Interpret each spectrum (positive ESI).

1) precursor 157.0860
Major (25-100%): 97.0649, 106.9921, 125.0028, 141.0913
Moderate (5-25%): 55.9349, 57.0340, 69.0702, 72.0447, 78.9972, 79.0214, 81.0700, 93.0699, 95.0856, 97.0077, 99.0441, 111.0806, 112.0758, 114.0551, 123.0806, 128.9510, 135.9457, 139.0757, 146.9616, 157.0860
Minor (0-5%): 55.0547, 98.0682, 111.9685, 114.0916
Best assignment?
Ion C8H13O3+, likely [M+H]+ of C8H12O3; structure open. Observed at 1.2 min.

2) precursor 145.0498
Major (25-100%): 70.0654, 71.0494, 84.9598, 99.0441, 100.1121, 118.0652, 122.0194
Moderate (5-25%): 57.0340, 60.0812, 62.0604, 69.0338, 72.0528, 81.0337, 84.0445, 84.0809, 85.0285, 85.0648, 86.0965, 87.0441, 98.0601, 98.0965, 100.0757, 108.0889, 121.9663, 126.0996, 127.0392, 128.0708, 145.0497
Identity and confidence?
Neutral losses: H2O to 127.0392, CH2O2 to 99.0441, C2H4O2 to 85.0285, C2H2O3 to 71.0494. Small ions: 127.0392 C6H7O3+, 99.0441 C5H7O2+, 87.0441 C4H7O2+, 85.0648 C5H9O+, 85.0285 C4H5O2+, 84.0445 C4H6NO+, 81.0337 C5H5O+, 71.0494 C4H7O+, 69.0338 C4H5O+, 57.0340 C3H5O+. Possible markers: 85.0285 (the acylcarnitine marker). Observed at 1.1 min.

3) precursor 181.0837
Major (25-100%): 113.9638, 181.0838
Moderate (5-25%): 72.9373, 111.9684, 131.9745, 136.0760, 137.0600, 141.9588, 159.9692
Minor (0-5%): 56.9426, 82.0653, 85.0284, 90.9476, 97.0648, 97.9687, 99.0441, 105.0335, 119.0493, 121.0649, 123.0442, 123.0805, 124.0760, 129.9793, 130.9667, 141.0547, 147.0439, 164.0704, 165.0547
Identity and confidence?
Reads as inorganic or metal-containing ion. Confidence 0.80. Observed at 1.1 min.

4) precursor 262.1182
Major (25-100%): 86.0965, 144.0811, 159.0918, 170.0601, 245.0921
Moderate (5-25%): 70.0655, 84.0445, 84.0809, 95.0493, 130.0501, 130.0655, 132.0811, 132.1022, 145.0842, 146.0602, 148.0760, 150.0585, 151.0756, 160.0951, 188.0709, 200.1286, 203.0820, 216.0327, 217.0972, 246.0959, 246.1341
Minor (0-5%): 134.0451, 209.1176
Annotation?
[M+H]+ of C13H15N3O3; probably Trp-gly, NC(Cc1c[nH]c2ccccc12)C(=O)NCC(=O)O or a near isomer. Likely class: Carboxylic acids and derivatives. Confidence 0.77. Observed at 1.2 min.
Peaks: 70.0655 C4H8N+ (loss of C9H8N2O3); 84.0445 C4H6NO+ (loss of C9H10N2O2); 84.0809 C5H10N+ (loss of C8H6N2O3); 86.0965 C5H12N+ (loss of C8H4N2O3); 95.0493 C6H7O+ (loss of C7H9N3O2); 130.0501 C5H8NO3+ (loss of C8H8N2); 130.0655 C9H8N+ (loss of C4H8N2O3); 132.0811 C9H10N+ (loss of C4H6N2O3); 144.0811 C10H10N+ (loss of C3H6N2O3); 146.0602 C9H8NO+ (loss of C4H8N2O2); 148.0760 C9H10NO+ (loss of C4H6N2O2); 151.0756 C9H11O2+ (loss of C4H5N3O); 159.0918 C10H11N2+ (loss of C3H5NO3); 170.0601 C11H8NO+ (loss of C2H8N2O2); 188.0709 C11H10NO2+ (loss of C2H6N2O); 203.0820 C11H11N2O2+ (loss of C2H5NO); 217.0972 C12H13N2O2+ (loss of CH3NO); 245.0921 C13H13N2O3+ (loss of NH3)
Chance of each structure for C13H15N3O3 [M+H]+: Trp-gly, NC(Cc1c[nH]c2ccccc12)C(=O)NCC(=O)O, p=77%; none of these, p=23%

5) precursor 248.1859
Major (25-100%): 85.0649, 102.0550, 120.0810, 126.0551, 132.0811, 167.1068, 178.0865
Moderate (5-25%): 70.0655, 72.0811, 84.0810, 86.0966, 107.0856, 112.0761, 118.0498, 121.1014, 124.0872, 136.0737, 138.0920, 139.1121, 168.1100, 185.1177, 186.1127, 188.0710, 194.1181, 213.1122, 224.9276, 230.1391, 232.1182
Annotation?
Ion formula C12H26NO4+; adduct and structure open. A better scan would help confirm this. Confidence 0.91. Observed at 1.1 min.
Peaks: 85.0649 C5H9O+ (loss of C7H17NO3); 107.0856 C8H11+ (loss of C4H15NO4); 121.1014 C9H13+ (loss of C3H13NO4); 139.1121 C9H15O+ (loss of C3H11NO3); 167.1068 C10H15O2+ (loss of C2H11NO2); 185.1177 C10H17O3+ (loss of C2H9NO); 186.1127 C9H16NO3+ (loss of C3H10O)

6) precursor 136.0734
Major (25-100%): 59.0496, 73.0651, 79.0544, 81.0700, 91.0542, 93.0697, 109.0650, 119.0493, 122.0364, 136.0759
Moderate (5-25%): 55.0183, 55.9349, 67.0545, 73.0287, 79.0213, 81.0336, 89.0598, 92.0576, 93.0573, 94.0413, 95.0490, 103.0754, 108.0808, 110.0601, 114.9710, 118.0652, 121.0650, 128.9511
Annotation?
Best ion formula, uncertain: C8H10NO+. Confidence 0.85. Observed at 1.0 min.
Peaks: 55.0183 C3H3O+ (loss of C5H7N); 59.0496 C3H7O+ (loss of C5H3N); 67.0545 C5H7+ (loss of C3H3NO); 79.0544 C6H7+ (loss of C2H3NO); 81.0336 C5H5O+ (loss of C3H5N); 81.0700 C6H9+ (loss of C2HNO); 91.0542 C7H7+ (loss of CH3NO); 93.0697 C7H9+ (loss of HNCO); 95.0490 C6H7O+ (loss of C2H3N); 108.0808 C7H10N+ (loss of CO); 109.0650 C7H9O+ (loss of HCN); 110.0601 C6H8NO+ (loss of C2H2); 118.0652 C8H8N+ (loss of H2O); 119.0493 C8H7O+ (loss of NH3); 136.0759 precursor

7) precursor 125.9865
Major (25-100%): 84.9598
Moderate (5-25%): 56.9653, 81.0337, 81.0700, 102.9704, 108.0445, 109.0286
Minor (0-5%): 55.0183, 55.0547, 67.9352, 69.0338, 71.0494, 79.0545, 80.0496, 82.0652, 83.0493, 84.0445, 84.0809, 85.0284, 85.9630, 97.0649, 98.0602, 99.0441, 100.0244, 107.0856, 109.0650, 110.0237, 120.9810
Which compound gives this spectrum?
Probably not a sample metabolite as such: calcium adduct ion, CaC3H4NO2+. Confidence 0.65. Observed at 1.2 min.

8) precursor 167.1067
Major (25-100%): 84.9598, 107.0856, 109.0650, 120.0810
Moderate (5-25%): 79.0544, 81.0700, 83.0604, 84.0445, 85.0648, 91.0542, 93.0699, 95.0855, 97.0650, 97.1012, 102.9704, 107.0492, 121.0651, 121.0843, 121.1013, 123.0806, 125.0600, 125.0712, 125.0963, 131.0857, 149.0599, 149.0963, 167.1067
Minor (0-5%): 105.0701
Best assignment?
Neutral losses: C2H2O to 125.0963, C3H6 to 125.0600, CH2O2 to 121.1013, C2H4O2 to 107.0856. Small ions: 149.0963 C10H13O+, 125.0963 C8H13O+, 125.0712 C6H9N2O+, 125.0600 C7H9O2+, 123.0806 C8H11O+, 121.1013 C9H13+, 121.0651 C8H9O+, 120.0810 C8H10N+, 109.0650 C7H9O+, 107.0856 C8H11+, 107.0492 C7H7O+, 97.1012 C7H13+, 97.0650 C6H9O+, 95.0855 C7H11+, 93.0699 C7H9+, 91.0542 C7H7+, 85.0648 C5H9O+, 81.0700 C6H9+, 79.0544 C6H7+. Possible markers: 120.0810 (phenylalanine immonium). Observed at 1.0 min.

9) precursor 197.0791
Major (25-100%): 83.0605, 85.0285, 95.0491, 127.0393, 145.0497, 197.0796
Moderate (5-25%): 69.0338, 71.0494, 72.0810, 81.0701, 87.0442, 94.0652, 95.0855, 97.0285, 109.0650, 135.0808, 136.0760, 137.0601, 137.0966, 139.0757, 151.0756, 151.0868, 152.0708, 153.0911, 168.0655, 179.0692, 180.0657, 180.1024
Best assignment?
Neutral losses: H2O to 179.0692. Small ions: 168.0655 C8H10NO3+, 153.0911 C9H13O2+, 152.0708 C8H10NO2+, 151.0868 C8H11N2O+, 145.0497 C6H9O4+, 127.0393 C6H7O3+, 109.0650 C7H9O+, 97.0285 C5H5O2+, 95.0855 C7H11+, 95.0491 C6H7O+, 94.0652 C6H8N+, 87.0442 C4H7O2+, 85.0285 C4H5O2+, 81.0701 C6H9+, 71.0494 C4H7O+, 69.0338 C4H5O+. Observed at 1.2 min.

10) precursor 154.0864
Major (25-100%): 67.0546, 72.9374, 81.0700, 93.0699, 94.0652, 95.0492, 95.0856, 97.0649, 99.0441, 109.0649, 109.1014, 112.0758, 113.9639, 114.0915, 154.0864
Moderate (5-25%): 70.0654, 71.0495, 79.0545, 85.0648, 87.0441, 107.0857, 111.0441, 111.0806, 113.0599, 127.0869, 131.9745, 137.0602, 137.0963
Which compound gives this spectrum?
Best ion formula, uncertain: C8H12NO2+. Confidence 0.85. Observed at 1.1 min.
Peaks: 67.0546 C5H7+ (loss of C3H5NO2); 70.0654 C4H8N+ (loss of C4H4O2); 71.0495 C4H7O+ (loss of C4H5NO); 79.0545 C6H7+ (loss of C2H5NO2); 81.0700 C6H9+ (loss of C2H3NO2); 85.0648 C5H9O+ (loss of C3H3NO); 87.0441 C4H7O2+ (loss of C4H5N); 93.0699 C7H9+ (loss of CH3NO2); 94.0652 C6H8N+ (loss of C2H4O2); 95.0492 C6H7O+ (loss of C2H5NO); 95.0856 C7H11+ (loss of CHNO2); 97.0649 C6H9O+ (loss of C2H3NO); 99.0441 C5H7O2+ (loss of C3H5N); 109.0649 C7H9O+ (loss of CH3NO); 111.0441 C6H7O2+ (loss of C2H5N); 111.0806 C7H11O+ (loss of HNCO); 112.0758 C6H10NO+ (loss of C2H2O); 113.0599 C6H9O2+ (loss of C2H3N); 137.0602 C8H9O2+ (loss of NH3); 154.0864 precursor

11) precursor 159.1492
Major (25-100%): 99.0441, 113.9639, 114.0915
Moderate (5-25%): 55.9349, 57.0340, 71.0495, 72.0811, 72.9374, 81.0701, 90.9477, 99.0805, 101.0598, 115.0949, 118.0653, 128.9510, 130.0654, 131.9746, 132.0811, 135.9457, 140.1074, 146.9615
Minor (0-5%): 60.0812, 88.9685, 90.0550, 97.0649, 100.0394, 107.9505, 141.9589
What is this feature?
Ion C8H19N2O+, likely [M+H]+ of C8H18N2O; structure open. Some main peaks are unassigned, so the spectrum may be mixed. Observed at 1.0 min.

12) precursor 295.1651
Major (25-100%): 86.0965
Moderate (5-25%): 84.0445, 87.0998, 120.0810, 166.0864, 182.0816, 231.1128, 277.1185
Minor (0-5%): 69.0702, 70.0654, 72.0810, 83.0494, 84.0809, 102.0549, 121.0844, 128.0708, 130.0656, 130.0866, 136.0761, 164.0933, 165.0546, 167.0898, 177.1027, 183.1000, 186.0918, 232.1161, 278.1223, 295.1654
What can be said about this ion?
[M+H]+ of C15H22N2O4; a weak lead is H-Leu-Tyr-OH, CC(C)CC(N)C(=O)NC(Cc1ccc(O)cc1)C(=O)O or something close to it. Likely class: Carboxylic acids and derivatives. Confidence 0.55. Observed at 1.1 min.
Peaks: 84.0445 C4H6NO+; 86.0965 C5H12N+; 120.0810 C8H10N+ (loss of C7H13NO4); 166.0864 C9H12NO2+ (loss of C6H11NO2); 182.0816 C9H12NO3+ (loss of C6H11NO); 231.1128 C13H15N2O2+ (loss of C2H8O2); 295.1654 precursor
Chance of each structure for C15H22N2O4 [M+H]+: H-Leu-Tyr-OH, CC(C)CC(N)C(=O)NC(Cc1ccc(O)cc1)C(=O)O, p=55%; Ile-Tyr, CCC(C)C(N)C(=O)NC(Cc1ccc(O)cc1)C(=O)O, p=11%; none of these, p=34%

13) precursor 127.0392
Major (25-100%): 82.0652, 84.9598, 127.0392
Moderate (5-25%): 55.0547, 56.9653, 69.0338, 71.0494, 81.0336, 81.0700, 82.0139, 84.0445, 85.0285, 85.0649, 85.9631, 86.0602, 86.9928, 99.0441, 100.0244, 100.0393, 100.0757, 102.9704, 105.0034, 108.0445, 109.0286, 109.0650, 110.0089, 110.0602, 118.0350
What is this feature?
Best ion formula, uncertain: C6H7O3+. A better scan would help confirm this. Some main peaks are unassigned, so the spectrum may be mixed. Observed at 1.2 min.

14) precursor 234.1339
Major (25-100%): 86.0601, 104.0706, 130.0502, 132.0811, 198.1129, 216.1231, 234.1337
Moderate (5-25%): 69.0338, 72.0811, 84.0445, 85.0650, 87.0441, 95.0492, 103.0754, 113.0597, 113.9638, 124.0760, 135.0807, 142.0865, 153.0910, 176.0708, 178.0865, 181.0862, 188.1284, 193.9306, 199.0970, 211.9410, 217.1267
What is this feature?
[M+H]+ of C10H19NO5; a weak lead is Hopantenic acid, CC(C)(CO)C(O)C(=O)NCCCC(=O)O or something close to it. Confidence 0.62. Observed at 1.2 min.
Peaks: 69.0338 C4H5O+ (loss of C6H15NO4); 72.0811 C4H10N+ (loss of C6H10O5); 84.0445 C4H6NO+ (loss of C6H14O4); 85.0650 C5H9O+ (loss of C5H11NO4); 86.0601 C4H8NO+ (loss of C6H12O4); 87.0441 C4H7O2+ (loss of C6H13NO3); 95.0492 C6H7O+ (loss of C4H13NO4); 103.0754 C5H11O2+ (loss of C5H9NO3); 104.0706 C4H10NO2+ (loss of C6H10O3); 113.0597 C6H9O2+ (loss of C4H11NO3); 124.0760 C7H10NO+ (loss of C3H10O4); 130.0502 C5H8NO3+ (loss of C5H12O2); 132.0811 C9H10N+ (loss of CH10O5); 135.0807 C9H11O+ (loss of CH9NO4); 142.0865 C7H12NO2+ (loss of C3H8O3); 153.0910 C9H13O2+ (loss of CH7NO3); 181.0862 C10H13O3+ (loss of 2 H2O + NH3); 188.1284 C9H18NO3+ (loss of CH2O2); 198.1129 C10H16NO3+ (loss of 2 H2O); 199.0970 C10H15O4+ (loss of H2O + NH3); 216.1231 C10H18NO4+ (loss of H2O); 234.1337 precursor
Chance of each structure for C10H19NO5 [M+H]+: Hopantenic acid, CC(C)(CO)C(O)C(=O)NCCCC(=O)O, p=34%; CC(CNC(=O)C(O)C(C)(C)CO)C(=O)O, p=29%; CC(CC(=O)O)NC(=O)C(O)C(C)(C)CO, p=3%; none of these, p=34%

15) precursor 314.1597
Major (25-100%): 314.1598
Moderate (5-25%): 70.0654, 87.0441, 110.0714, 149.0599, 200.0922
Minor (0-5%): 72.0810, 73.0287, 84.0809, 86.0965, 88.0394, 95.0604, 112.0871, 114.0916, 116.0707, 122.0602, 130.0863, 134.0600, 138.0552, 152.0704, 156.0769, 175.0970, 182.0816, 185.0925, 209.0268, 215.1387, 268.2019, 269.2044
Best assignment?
Best ion formula, uncertain: C15H24NO6+. This ion alone may not settle the call. Confidence 0.76. Observed at 1.2 min.
Peaks: 70.0654 C4H8N+; 72.0810 C4H10N+; 73.0287 C3H5O2+; 84.0809 C5H10N+; 86.0965 C5H12N+; 87.0441 C4H7O2+; 88.0394 C3H6NO2+; 114.0916 C6H12NO+; 116.0707 C5H10NO2+ (loss of C10H14O4); 122.0602 C7H8NO+ (loss of C8H16O5); 130.0863 C6H12NO2+ (loss of C9H12O4); 134.0600 C8H8NO+ (loss of C7H16O5); 138.0552 C7H8NO2+ (loss of C8H16O4); 149.0599 C9H9O2+ (loss of C6H15NO4); 152.0704 C8H10NO2+ (loss of C7H14O4); 175.0970 C8H15O4+ (loss of C7H9NO2); 182.0816 C9H12NO3+ (loss of C6H12O3); 200.0922 C9H14NO4+ (loss of C6H10O2); 314.1598 precursor

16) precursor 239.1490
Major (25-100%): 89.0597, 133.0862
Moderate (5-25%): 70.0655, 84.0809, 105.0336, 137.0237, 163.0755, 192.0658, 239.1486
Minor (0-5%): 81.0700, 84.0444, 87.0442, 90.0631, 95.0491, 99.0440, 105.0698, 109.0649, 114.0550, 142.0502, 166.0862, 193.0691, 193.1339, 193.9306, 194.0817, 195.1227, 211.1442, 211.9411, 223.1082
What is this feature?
[M+H]+ of C10H22O6; a weak lead is pentaethylene glycol, OCCOCCOCCOCCOCCO or something close to it. A better scan would help confirm this. Confidence 0.54. Observed at 1.1 min.
Peaks: 89.0597 C4H9O2+ (loss of C6H14O4); 105.0336 C7H5O+ (loss of C3H18O5); 133.0862 C6H13O3+ (loss of C4H10O3); 239.1486 precursor
Chance of each structure for C10H22O6 [M+H]+: pentaethylene glycol, OCCOCCOCCOCCOCCO, p=46%; none of these, p=54%

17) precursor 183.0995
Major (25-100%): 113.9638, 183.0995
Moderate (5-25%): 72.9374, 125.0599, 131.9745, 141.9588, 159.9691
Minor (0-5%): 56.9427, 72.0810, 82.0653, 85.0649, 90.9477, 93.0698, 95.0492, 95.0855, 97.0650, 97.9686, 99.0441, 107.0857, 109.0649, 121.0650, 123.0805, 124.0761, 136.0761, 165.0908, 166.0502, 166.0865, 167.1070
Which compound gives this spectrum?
Reads as inorganic or metal-containing ion. A better scan would help confirm this. Confidence 0.78. Observed at 1.1 min.

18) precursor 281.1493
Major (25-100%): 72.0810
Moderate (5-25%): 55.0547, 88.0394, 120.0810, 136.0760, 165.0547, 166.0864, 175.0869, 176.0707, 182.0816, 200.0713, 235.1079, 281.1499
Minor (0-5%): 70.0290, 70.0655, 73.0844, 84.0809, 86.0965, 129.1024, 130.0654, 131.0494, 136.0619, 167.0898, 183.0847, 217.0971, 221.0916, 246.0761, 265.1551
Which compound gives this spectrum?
[M+H]+ of C14H20N2O4; probably Val-Tyr, CC(C)C(N)C(=O)NC(Cc1ccc(O)cc1)C(=O)O or a near isomer. Likely class: Carboxylic acids and derivatives. Confidence 0.88. Observed at 1.2 min.
Peaks: 55.0547 C4H7+; 72.0810 C4H10N+; 88.0394 C3H6NO2+ (loss of C11H15NO2); 120.0810 C8H10N+ (loss of C6H11NO4); 130.0654 C9H8N+ (loss of C5H13NO4); 136.0760 C8H10NO+ (loss of C6H11NO3); 165.0547 C9H9O3+ (loss of C5H12N2O); 166.0864 C9H12NO2+ (loss of C5H9NO2); 175.0869 C10H11N2O+ (loss of C4H10O3); 176.0707 C10H10NO2+ (loss of C4H11NO2); 182.0816 C9H12NO3+ (loss of C5H9NO); 200.0713 C12H10NO2+ (loss of C2H11NO2); 235.1079 C12H15N2O3+ (loss of C2H6O); 281.1499 precursor
Chance of each structure for C14H20N2O4 [M+H]+: Val-Tyr, CC(C)C(N)C(=O)NC(Cc1ccc(O)cc1)C(=O)O, p=47%; none of these, p=53%

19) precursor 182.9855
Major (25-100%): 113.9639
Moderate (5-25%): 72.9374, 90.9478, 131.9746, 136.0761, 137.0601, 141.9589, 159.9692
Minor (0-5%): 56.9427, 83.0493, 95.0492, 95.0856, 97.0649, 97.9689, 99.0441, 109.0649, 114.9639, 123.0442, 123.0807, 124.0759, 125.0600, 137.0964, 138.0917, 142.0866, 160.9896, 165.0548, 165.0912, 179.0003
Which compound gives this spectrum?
Reads as inorganic or metal-containing ion. Confidence 0.80. Observed at 1.2 min.
